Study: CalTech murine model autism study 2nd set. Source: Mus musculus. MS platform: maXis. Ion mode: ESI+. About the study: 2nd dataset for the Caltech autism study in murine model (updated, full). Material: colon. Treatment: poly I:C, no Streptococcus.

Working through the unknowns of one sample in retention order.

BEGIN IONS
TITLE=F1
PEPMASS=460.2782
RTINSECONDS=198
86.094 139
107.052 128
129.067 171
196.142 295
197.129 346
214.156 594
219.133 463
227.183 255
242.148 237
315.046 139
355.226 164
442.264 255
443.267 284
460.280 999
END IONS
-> Likely formula C20H37N5O7 ([M+H]+, ion C20H38N5O7+). A better scan would help confirm this.
Fragment ions: m/z 129.067 C5H9N2O2+ | m/z 196.142 C5H18N5O3+ | m/z 197.129 C10H17N2O2+ | m/z 214.156 C10H20N3O2+ | m/z 242.148 C6H20N5O5+ | m/z 460.280 C20H38N5O7+ (precursor)

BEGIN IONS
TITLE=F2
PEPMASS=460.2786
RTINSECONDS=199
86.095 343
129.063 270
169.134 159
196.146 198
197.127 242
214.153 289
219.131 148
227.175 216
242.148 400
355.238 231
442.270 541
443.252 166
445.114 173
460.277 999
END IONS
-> Losses from the precursor: H2O to 442.270. Fragments with one fitting formula: 169.134 C9H17N2O+. No confident formula. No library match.

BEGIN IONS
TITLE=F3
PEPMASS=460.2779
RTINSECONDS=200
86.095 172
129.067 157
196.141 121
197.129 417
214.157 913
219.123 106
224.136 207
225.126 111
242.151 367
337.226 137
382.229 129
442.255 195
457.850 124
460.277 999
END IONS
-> Likely formula C20H37N5O7 ([M+H]+, ion C20H38N5O7+). A better scan would help confirm this.
Fragment ions: m/z 129.067 C5H9N2O2+ | m/z 196.141 C5H18N5O3+ | m/z 197.129 C10H17N2O2+ | m/z 219.123 C10H19O5+ | m/z 224.136 C6H18N5O4+ | m/z 242.151 C11H20N3O3+ | m/z 460.277 C20H38N5O7+ (precursor)

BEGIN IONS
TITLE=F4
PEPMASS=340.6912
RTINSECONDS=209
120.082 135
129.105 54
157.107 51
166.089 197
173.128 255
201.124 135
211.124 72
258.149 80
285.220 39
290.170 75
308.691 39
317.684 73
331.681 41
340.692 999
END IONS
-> Fragments with one fitting formula: 120.082 C8H10N+. No confident formula. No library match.

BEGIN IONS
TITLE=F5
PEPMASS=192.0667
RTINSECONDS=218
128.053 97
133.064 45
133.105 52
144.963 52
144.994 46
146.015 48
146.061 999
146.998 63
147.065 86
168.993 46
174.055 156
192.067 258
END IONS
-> [M+H]+ of C10H9NO3; best candidate, uncertain: (2-oxo-2,3-dihydro-1H-indol-3-yl)acetic acid, O=C(O)CC1C(O)=Nc2ccccc21. A better scan would help confirm this.
Fragment ions: m/z 146.061 C9H8NO+ loss of CH2O2 | m/z 174.055 C10H8NO2+ loss of H2O | m/z 192.067 C10H10NO3+ (precursor)
Ranked candidates for C10H9NO3 [M+H]+: (2-oxo-2,3-dihydro-1H-indol-3-yl)acetic acid, O=C(O)CC1C(O)=Nc2ccccc21 (56%) | 5-hydroxyindole-3-acetic acid, O=C(O)Cc1c[nH]c2ccc(O)cc12 (4%) | none of these (40%)

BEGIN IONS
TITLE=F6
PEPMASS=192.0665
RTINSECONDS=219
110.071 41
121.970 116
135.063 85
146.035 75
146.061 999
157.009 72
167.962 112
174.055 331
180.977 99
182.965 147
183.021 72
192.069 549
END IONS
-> Losses from the precursor: CH2O2 to 146.061. Formula candidates: C10H10NO3+, score 0.91. The first would be C10H9NO3 as [M+H]+. Assuming C10H10NO3+: main product ions: 174.055 C10H8NO2+, 146.061 C9H8NO+. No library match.

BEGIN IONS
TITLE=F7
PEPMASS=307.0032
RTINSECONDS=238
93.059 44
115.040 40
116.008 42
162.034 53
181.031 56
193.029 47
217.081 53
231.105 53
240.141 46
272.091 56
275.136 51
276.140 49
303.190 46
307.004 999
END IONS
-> The ion is C10H9ClN4NaO2S+. Another ion of the same compound would help confirm this.

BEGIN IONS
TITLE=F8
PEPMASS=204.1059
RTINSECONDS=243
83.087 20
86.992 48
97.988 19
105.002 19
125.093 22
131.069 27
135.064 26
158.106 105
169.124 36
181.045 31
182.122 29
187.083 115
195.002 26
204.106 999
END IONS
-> The ion is C9H18NO2S+. A better scan would help confirm this.

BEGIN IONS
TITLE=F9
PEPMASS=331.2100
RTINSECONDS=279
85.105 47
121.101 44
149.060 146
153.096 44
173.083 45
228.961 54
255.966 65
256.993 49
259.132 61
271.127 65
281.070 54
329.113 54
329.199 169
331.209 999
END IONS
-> Fragments with one fitting formula: 121.101 C9H13+. No confident formula. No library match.

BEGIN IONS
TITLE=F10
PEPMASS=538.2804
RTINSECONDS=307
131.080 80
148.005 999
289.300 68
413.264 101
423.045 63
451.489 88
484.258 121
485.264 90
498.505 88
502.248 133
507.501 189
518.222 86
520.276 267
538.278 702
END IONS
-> No confident formula. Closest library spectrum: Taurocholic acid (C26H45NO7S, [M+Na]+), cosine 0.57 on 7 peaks; too weak to name it.

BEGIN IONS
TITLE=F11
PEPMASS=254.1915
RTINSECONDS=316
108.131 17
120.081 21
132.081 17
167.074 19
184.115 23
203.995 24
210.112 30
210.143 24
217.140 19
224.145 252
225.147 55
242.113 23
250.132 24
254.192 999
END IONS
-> Ion formula probably C18H24N+. A better scan would help confirm this.
Fragment ions: m/z 120.081 C8H10N+ loss of C10H14 | m/z 132.081 C9H10N+ loss of C9H14 | m/z 224.145 C16H18N+ loss of C2H6 | m/z 254.192 C18H24N+ (precursor)

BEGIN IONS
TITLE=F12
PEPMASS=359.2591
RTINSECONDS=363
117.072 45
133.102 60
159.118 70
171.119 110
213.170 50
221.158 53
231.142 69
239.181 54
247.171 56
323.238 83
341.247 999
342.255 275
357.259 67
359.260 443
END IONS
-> The ion is C23H35O3+.

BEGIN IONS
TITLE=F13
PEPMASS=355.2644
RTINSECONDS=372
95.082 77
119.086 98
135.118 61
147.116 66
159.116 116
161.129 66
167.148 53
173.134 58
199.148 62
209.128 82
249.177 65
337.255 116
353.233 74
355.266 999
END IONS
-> Ion formula probably C24H35O2+. Possibly formed in the source.

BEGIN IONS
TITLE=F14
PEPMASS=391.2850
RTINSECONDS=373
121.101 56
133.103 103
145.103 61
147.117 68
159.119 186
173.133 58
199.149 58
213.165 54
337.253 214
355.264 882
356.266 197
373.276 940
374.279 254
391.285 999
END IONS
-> [M+H-H2O]+ of C24H40O5; a weak lead is cholic acid, CC(CCC(=O)O)C1CCC2C3C(O)CC4CC(O)CCC4(C)C3CC(O)C12C or something close to it. Class: Steroids and steroid derivatives.
Fragment ions: m/z 133.103 C10H13+ | m/z 147.117 C11H15+ | m/z 173.133 C13H17+ | m/z 199.149 C15H19+ loss of C9H20O4 | m/z 213.165 C16H21+ loss of C8H18O4 | m/z 337.253 C24H33O+ loss of 3 H2O | m/z 355.264 C24H35O2+ loss of 2 H2O | m/z 373.276 C24H37O3+ loss of H2O | m/z 391.285 C24H39O4+ (precursor)
Ranked candidates: 3beta-Hydroxy-11-oxo-5beta-cholan-24-oic Acid, CC(CCC(=O)O)C1CCC2C3CCC4CC(O)CCC4(C)C3C(=O)CC12C as [M+H]+ (6%) | cholic acid, CC(CCC(=O)O)C1CCC2C3C(O)CC4CC(O)CCC4(C)C3CC(O)C12C as [M+H-H2O]+ (4%) | 3a,7k-chenodeoxy-cholic-acid, CC(CCC(=O)O)C1CCC2C3C(=O)CC4CC(O)CCC4(C)C3CCC12C as [M+H]+ (4%) | none of these (86%)

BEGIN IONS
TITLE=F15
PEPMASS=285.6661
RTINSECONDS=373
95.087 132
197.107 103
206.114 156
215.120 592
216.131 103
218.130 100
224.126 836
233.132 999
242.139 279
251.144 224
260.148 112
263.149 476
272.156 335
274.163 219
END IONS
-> No confident formula. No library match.

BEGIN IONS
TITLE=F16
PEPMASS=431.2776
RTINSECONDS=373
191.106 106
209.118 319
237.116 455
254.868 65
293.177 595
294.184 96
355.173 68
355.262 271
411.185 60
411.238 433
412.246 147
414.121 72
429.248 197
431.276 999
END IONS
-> No confident formula. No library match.

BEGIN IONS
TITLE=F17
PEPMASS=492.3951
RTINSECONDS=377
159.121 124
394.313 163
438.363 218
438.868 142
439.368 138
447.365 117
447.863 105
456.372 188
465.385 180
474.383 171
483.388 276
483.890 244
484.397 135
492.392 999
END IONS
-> Losses from the precursor: HCN to 465.385, 3 H2O to 438.363. No confident formula. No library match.

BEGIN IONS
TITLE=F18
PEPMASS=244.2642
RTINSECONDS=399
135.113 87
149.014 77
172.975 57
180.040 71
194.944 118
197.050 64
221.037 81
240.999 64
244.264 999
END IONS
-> Ion formula probably C15H34NO+.

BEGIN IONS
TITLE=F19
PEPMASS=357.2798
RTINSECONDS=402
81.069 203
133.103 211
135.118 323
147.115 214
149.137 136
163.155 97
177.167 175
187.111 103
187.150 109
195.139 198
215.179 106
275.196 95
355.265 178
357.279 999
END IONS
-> Ion formula probably C24H37O2+.

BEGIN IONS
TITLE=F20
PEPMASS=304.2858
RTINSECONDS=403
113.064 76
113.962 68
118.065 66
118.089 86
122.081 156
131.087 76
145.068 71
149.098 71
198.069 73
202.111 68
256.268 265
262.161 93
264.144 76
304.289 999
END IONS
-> Fragments with one fitting formula: 122.081 C4H12NO3+. No confident formula. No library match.

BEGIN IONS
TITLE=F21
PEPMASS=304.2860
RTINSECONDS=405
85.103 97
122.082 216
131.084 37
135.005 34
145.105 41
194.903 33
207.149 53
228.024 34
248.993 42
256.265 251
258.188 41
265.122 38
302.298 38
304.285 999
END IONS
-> Ion formula probably C17H38NO3+. A better scan would help confirm this.

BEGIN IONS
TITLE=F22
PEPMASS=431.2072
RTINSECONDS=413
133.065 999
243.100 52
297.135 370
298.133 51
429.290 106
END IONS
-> Ion formula probably C24H31O7+. A better scan would help confirm this.
Fragment ions: m/z 133.065 C9H9O+ | m/z 297.135 C15H21O6+ loss of C9H10O

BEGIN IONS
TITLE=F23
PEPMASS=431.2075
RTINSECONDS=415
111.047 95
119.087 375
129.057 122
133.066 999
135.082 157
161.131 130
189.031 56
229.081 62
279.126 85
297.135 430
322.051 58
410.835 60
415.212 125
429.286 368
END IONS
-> Ion formula probably C24H31O7+.
Fragment ions: m/z 133.066 C9H9O+ | m/z 297.135 C15H21O6+ loss of C9H10O

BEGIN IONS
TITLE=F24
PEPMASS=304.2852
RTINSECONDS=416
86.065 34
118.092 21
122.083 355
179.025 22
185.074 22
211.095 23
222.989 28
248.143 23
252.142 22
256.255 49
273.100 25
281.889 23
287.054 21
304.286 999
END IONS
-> Ion formula probably C17H38NO3+. A better scan would help confirm this.

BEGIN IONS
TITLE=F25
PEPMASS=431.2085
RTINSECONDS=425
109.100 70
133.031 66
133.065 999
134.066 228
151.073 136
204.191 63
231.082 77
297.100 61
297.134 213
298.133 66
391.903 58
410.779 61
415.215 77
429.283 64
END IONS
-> Ion formula probably C25H27N4O3+.
Fragment ions: m/z 133.065 C9H9O+ | m/z 231.082 C17H11O+ | m/z 297.100 C15H13N4O3+ loss of C10H14

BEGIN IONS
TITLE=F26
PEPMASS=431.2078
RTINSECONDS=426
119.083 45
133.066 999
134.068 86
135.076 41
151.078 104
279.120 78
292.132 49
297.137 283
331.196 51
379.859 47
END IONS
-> Ion formula probably C24H31O7+. A better scan would help confirm this.
Fragment ions: m/z 133.066 C9H9O+

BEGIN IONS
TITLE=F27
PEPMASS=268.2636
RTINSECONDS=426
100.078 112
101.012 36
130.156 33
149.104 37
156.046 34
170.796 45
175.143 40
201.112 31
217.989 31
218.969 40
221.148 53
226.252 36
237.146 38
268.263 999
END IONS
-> Ion formula probably C17H34NO+. Another ion of the same compound would help confirm this.

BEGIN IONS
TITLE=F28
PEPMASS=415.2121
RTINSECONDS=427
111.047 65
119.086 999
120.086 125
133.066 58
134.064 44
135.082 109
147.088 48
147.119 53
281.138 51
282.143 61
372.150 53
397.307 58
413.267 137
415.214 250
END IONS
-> Likely formula C24H30O6 ([M+H]+, ion C24H31O6+).
Fragment ions: m/z 119.086 C9H11+ | m/z 133.066 C9H9O+ | m/z 135.082 C9H11O+ | m/z 415.214 C24H31O6+ (precursor)

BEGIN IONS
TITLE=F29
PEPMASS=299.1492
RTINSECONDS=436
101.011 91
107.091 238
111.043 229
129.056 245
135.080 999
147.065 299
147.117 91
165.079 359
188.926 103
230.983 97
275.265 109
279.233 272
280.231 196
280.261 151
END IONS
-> Ion formula probably C15H23O6+.
